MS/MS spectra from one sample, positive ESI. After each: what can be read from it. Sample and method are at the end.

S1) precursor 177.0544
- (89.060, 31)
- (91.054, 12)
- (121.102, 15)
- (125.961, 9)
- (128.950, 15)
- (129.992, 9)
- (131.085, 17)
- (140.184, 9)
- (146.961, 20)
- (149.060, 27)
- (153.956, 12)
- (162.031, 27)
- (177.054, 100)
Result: Composition C10H9O3+; not identified further. tR 0.8 min.

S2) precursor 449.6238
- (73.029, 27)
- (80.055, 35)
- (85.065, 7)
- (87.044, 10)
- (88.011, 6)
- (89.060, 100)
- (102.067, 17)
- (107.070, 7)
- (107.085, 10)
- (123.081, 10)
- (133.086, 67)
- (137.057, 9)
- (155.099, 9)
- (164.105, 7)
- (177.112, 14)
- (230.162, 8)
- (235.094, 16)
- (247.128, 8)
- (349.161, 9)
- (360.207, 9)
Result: Fragments with one fitting formula: 133.086 C6H13O3+, 123.081 C8H11O+, 107.085 C8H11+, 107.070 C4H11O3+, 89.060 C4H9O2+, 87.044 C4H7O2+, 85.065 C5H9O+, 73.029 C3H5O2+. tR 3.9 min.

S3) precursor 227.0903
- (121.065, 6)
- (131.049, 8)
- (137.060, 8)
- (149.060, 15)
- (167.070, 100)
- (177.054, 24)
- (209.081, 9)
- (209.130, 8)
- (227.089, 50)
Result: Losses from the precursor: C2H4O2 to 167.070. Fragments with one fitting formula: 137.060 C8H9O2+, 121.065 C8H9O+. tR 0.4 min.

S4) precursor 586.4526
- (55.055, 5) C4H7+
- (57.070, 6) C4H9+
- (69.070, 30) C5H9+
- (71.086, 4) C5H11+
- (81.070, 11) C6H9+
- (83.086, 13) C6H11+
- (87.044, 9) C4H7O2+
- (89.060, 100) C4H9O2+
- (95.085, 12) C7H11+
- (97.101, 18) C7H13+
- (107.086, 8) C8H11+
- (109.101, 12) C8H13+
- (111.117, 21) C8H15+
- (123.117, 7) C9H15+
- (125.096, 8) C8H13O+
- (125.133, 7) C9H17+
- (133.086, 60) C6H13O3+
- (143.107, 5) C8H15O2+
- (177.112, 13) C8H17O4+
- (572.125, 4)
Result: [M+NH4]+ of C29H60O10; a weak lead is CCCCCCCCCCCOCCOCCOCCOCCOCCOCCOCCOCCOCCO or something close to it. tR 5.4 min.
Chance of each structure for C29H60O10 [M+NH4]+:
  11% CCCCCCCCCCCC(O)COCCOCCOCCOCCOCCOCCOCCOCCO (in silico)
  5% CCCCCCCCCCCOCCOCCOCCOCCOCCOCCOCCOCCOCCO
  84% none of these

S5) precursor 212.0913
- (87.044, 55) C4H7O2+
- (110.060, 7) C6H8NO+
- (126.055, 100) C6H8NO2+
- (168.073, 6)
- (188.924, 7)
- (193.929, 12)
- (194.080, 6)
- (194.118, 15)
- (212.091, 57) precursor
Result: C10H14NO4+; most likely C10H13NO4 as [M+H]+. No structure assigned. tR 0.5 min.
Chance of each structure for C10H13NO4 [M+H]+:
  12% 4-(3-hydroxy-2-methyl-4-oxo-1-pyridinyl)butanoic acid, Cc1c(O)c(=O)ccn1CCCC(=O)O
  4% 4-[5-hydroxy-2-(hydroxymethyl)pyridin-1-ium-1-yl]butanoate, O=C([O-])CCC[n+]1cc(O)ccc1CO
  84% none of these

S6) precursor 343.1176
- (67.055, 4) C5H7+
- (69.070, 6) C5H9+
- (81.070, 5) C6H9+
- (93.070, 6) C7H9+
- (95.086, 8) C7H11+
- (105.034, 17) C7H5O+
- (107.085, 7) C8H11+
- (109.101, 6) C8H13+
- (119.085, 5) C9H11+
- (121.101, 5) C9H13+
- (127.111, 4)
- (133.028, 39) C8H5O2+
- (135.117, 5)
- (143.070, 6) C7H11O3+
- (145.101, 5) C11H13+
- (149.060, 100) C9H9O2+
- (173.094, 4)
- (173.132, 9)
- (177.054, 12) C10H9O3+
- (189.127, 5)
- (199.148, 6)
- (325.217, 4)
Result: C19H19O6+; most likely C19H18O6 as [M+H]+. No structure assigned. tR 5.5 min.

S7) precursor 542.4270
- (59.050, 7) C3H7O+
- (69.070, 11) C5H9+
- (83.086, 5) C6H11+
- (89.060, 30) C4H9O2+
- (97.101, 6) C7H13+
- (101.060, 100) C5H9O2+
- (111.117, 9) C8H15+
- (133.086, 22) C6H13O3+
- (177.112, 6) C8H17O4+
- (327.201, 6) C14H31O8+
- (507.385, 4)
Result: Ion formula probably C27H60NO9+. A better scan would help confirm this. tR 5.4 min.

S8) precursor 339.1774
- (85.028, 2) C4H5O2+
- (85.082, 1)
- (116.053, 2)
- (123.042, 3) C5H8NaO2+
- (169.050, 12) C8H9O4+
- (170.057, 6) C8H10O4+•
- (234.086, 13)
- (272.783, 2)
- (277.178, 2) C15H26NaO3+
- (307.115, 5)
- (321.167, 3) C16H26NaO5+
- (321.213, 2)
- (339.177, 100) precursor
Result: Ion formula probably C16H28NaO6+. tR 2.8 min.

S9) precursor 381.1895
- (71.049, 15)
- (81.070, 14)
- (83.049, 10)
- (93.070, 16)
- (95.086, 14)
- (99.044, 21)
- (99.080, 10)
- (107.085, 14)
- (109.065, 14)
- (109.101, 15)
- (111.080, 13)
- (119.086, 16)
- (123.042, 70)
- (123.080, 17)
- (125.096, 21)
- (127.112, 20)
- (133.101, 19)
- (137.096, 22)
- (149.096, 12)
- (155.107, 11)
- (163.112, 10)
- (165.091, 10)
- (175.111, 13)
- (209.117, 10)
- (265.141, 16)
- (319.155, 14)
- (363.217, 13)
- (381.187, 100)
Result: Fragments with one fitting formula: 155.107 C9H15O2+, 149.096 C10H13O+, 137.096 C9H13O+, 133.101 C10H13+, 127.112 C8H15O+, 125.096 C8H13O+, 123.080 C8H11O+, 119.086 C9H11+, 111.080 C7H11O+, 109.101 C8H13+, 109.065 C7H9O+, 107.085 C8H11+, 99.080 C6H11O+, 99.044 C5H7O2+, 95.086 C7H11+, 93.070 C7H9+, 83.049 C5H7O+, 81.070 C6H9+, 71.049 C4H7O+. tR 4.6 min.

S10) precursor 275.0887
- (93.070, 1) C7H9+
- (99.043, 1) C5H7O2+
- (105.070, 2) C8H9+
- (107.085, 3) C8H11+
- (109.065, 3) C7H9O+
- (119.085, 3) C9H11+
- (123.080, 2) C8H11O+
- (131.085, 2) C10H11+
- (133.101, 2) C10H13+
- (135.081, 1) C9H11O+
- (135.116, 1) C10H15+
- (139.050, 1)
- (145.101, 2) C11H13+
- (147.080, 2) C10H11O+
- (147.116, 3) C11H15+
- (157.100, 2) C12H13+
- (159.117, 1)
- (171.117, 2)
- (177.127, 2)
- (181.050, 1) C9H9O4+
- (189.127, 15)
- (199.112, 2)
- (215.143, 2)
- (217.084, 2) C11H14NaO3+
- (217.158, 1)
- (235.218, 1)
- (257.190, 1)
- (275.089, 100) precursor
Result: Ion formula probably C13H16NaO5+. tR 3.1 min.

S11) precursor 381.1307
- (55.055, 10) C4H7+
- (67.055, 12) C5H7+
- (71.049, 7) C4H7O+
- (81.070, 11) C6H9+
- (83.049, 8) C5H7O+
- (95.049, 8) C6H7O+
- (95.085, 14) C7H11+
- (97.065, 10) C6H9O+
- (105.070, 10) C8H9+
- (107.086, 15) C8H11+
- (109.065, 11) C7H9O+
- (109.101, 9) C8H13+
- (119.085, 9) C9H11+
- (121.101, 7) C9H13+
- (123.080, 11) C8H11O+
- (125.096, 13) C8H13O+
- (127.112, 7) C8H15O+
- (133.101, 12) C10H13+
- (137.096, 9) C9H13O+
- (145.101, 9) C11H13+
- (151.112, 8) C10H15O+
- (159.117, 12) C12H15+
- (163.073, 10) C8H12NaO2+
- (163.112, 9) C11H15O+
- (175.111, 8) C12H15O+
- (209.117, 8) C12H17O3+
- (223.131, 24)
- (381.131, 100) precursor
Result: C20H22NaO6+; most likely C20H22O6 as [M+Na]+. No structure assigned. tR 5.1 min.
Chance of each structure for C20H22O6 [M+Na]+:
  13% pinoresinol, COc1cc(C2OCC3C(c4ccc(O)c(OC)c4)OCC23)ccc1O
  87% none of these

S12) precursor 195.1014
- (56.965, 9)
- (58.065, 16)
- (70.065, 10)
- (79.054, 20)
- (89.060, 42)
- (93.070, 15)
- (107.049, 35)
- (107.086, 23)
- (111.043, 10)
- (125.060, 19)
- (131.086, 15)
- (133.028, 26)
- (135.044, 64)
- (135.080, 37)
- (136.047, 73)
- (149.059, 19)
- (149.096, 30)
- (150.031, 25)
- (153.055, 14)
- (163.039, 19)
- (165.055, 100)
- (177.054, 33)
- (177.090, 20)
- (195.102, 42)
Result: Losses from the precursor: H2O to 177.090, CH2O2 to 149.096, C2H6O to 149.059, C2H4O2 to 135.080. Fragments with one fitting formula: 149.096 C10H13O+, 135.080 C9H11O+, 131.086 C10H11+, 125.060 C7H9O2+, 107.086 C8H11+, 107.049 C7H7O+, 93.070 C7H9+, 89.060 C4H9O2+, 79.054 C6H7+, 70.065 C4H8N+, 58.065 C3H8N+. tR 0.7 min.

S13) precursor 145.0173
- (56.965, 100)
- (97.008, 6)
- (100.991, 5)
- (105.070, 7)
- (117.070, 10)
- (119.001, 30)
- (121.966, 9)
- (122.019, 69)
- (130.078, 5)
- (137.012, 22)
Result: No annotation. tR 3.5 min.

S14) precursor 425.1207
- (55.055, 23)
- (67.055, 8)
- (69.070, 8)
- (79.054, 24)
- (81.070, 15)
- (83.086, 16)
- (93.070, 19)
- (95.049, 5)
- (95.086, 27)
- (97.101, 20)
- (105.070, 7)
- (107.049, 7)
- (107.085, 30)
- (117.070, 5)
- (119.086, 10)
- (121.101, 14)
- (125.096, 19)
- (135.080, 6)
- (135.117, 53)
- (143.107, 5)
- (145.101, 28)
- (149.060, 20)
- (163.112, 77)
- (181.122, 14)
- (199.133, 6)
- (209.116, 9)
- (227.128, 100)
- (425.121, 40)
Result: Tentative formulas, best first: C16H26O11P+ (score 0.67, explains 97%); C21H22NaO8+ (score 0.26, explains 97%). Assuming C16H26O11P+: assigned ions: 227.128 C12H19O4+, 199.133 C11H19O3+, 181.122 C11H17O2+, 163.112 C11H15O+, 149.060 C9H9O2+, 145.101 C11H13+, 143.107 C8H15O2+, 135.117 C10H15+, 135.080 C9H11O+, 125.096 C8H13O+, 121.101 C9H13+, 119.086 C9H11+, 117.070 C9H9+, 107.085 C8H11+, 107.049 C7H7O+, 105.070 C8H9+, 97.101 C7H13+, 95.086 C7H11+, 95.049 C6H7O+, 93.070 C7H9+, 83.086 C6H11+, 81.070 C6H9+, 79.054 C6H7+, 69.070 C5H9+, 67.055 C5H7+, 55.055 C4H7+. tR 4.9 min.

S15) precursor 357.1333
- (67.055, 5) C5H7+
- (95.086, 7) C7H11+
- (105.034, 10) C7H5O+
- (107.086, 5) C8H11+
- (147.044, 100) C9H7O2+
- (149.060, 42) C9H9O2+
- (191.070, 6) C11H11O3+
Result: C20H21O6+; most likely C20H20O6 as [M+H]+. No structure assigned. tR 5.4 min.

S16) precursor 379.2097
- (69.034, 4) C4H5O+
- (71.049, 6) C4H7O+
- (81.070, 7) C6H9+
- (93.070, 6) C7H9+
- (95.085, 7) C7H11+
- (99.044, 10) C5H7O2+
- (99.080, 4) C6H11O+
- (105.070, 6) C8H9+
- (109.065, 8) C7H9O+
- (109.101, 5) C8H13+
- (111.080, 6) C7H11O+
- (119.086, 6) C9H11+
- (121.101, 6) C9H13+
- (123.080, 5) C8H11O+
- (125.096, 21) C8H13O+
- (127.112, 13) C8H15O+
- (133.101, 7) C10H13+
- (141.091, 7) C8H13O2+
- (145.101, 6) C11H13+
- (147.117, 6) C11H15+
- (151.112, 5) C10H15O+
- (153.091, 6) C9H13O2+
- (155.106, 6) C9H15O2+
- (173.132, 7) C13H17+
- (209.117, 5) C12H17O3+
- (263.126, 13) C13H20NaO4+
- (361.237, 5)
- (379.209, 100) precursor
Result: Ion formula probably C19H32NaO6+. This ion alone may not settle the call. tR 4.1 min.

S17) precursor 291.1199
- (69.034, 3) C4H5O+
- (71.049, 4) C4H7O+
- (95.049, 4) C6H7O+
- (95.085, 4) C7H11+
- (99.044, 8) C5H7O2+
- (107.085, 4) C8H11+
- (109.065, 6) C7H9O+
- (111.080, 3) C7H11O+
- (121.064, 4) C8H9O+
- (123.080, 6) C8H11O+
- (125.096, 4) C8H13O+
- (135.080, 6) C9H11O+
- (139.039, 4) C7H7O3+
- (145.101, 6) C11H13+
- (147.081, 4) C10H11O+
- (149.096, 6) C10H13O+
- (151.076, 4) C9H11O2+
- (157.100, 3) C12H13+
- (161.096, 4) C11H13O+
- (163.112, 9) C11H15O+
- (187.111, 6) C13H15O+
- (189.128, 4) C13H17O+
- (192.039, 5) C8H9NaO4+•
- (193.047, 8) C8H10NaO4+
- (205.122, 11) C13H17O2+
- (273.147, 3)
- (273.185, 6)
- (291.120, 100) precursor
Result: C14H20NaO5+; most likely C14H20O5 as [M+Na]+. No structure assigned. tR 3.2 min.

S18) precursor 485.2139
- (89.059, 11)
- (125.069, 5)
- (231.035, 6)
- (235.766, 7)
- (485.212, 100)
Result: Composition C25H34NaO8+; not identified further. This ion alone may not settle the call. tR 4.0 min.

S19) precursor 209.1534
- (55.018, 57) C3H3O+
- (56.976, 20)
- (69.034, 26) C4H5O+
- (71.049, 32) C4H7O+
- (75.924, 25)
- (95.085, 26) C7H11+
- (99.044, 38) C5H7O2+
- (107.085, 51) C8H11+
- (109.065, 56) C7H9O+
- (123.080, 100) C8H11O+
- (133.101, 46) C10H13+
- (145.028, 43)
- (149.059, 58)
- (149.096, 44) C10H13O+
- (149.133, 33) C11H17+
- (151.076, 27) C9H11O2+
- (151.112, 98) C10H15O+
- (163.075, 51)
- (167.106, 29) C10H15O2+
- (167.890, 26)
- (177.054, 65)
- (191.070, 39)
- (203.938, 84)
- (209.153, 55) precursor
Result: C13H21O2+; most likely C13H20O2 as [M+H]+. No structure assigned. tR 1.0 min.
Chance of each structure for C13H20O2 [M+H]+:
  36% CC(=O)C=CC12OC1(C)CCCC2(C)C
  4% hydroxy-beta-ionone, CC(=O)C=CC1=C(C)CC(O)CC1(C)C
  60% none of these

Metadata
Mass spectrometer: Q Exactive
Run type: blank
Method: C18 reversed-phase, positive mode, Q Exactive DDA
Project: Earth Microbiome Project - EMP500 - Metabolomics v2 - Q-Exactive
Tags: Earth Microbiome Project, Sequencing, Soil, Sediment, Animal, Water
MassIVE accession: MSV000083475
